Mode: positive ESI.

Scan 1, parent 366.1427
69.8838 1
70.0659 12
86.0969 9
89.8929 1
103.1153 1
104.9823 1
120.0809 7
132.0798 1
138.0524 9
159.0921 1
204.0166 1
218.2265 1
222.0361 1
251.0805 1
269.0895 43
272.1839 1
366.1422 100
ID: Unassigned. Observed at 2.5 min.

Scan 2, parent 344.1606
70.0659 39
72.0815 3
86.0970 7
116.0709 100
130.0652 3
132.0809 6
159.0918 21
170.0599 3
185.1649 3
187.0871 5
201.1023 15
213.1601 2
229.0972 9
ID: Unknown. Observed at 2.4 min.

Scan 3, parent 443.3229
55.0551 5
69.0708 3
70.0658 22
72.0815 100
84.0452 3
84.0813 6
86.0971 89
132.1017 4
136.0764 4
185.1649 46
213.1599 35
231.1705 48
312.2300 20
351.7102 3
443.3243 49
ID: No confident match or formula. Observed at 2.5 min.

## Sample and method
MS platform: Q Exactive Plus
Preparation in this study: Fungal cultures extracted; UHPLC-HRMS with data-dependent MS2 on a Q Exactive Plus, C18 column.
Method: UHPLC-HRMS ddMS2 C18 Q Exactive Plus
Run type: medium control
Data set: environmental fungi dataset 01
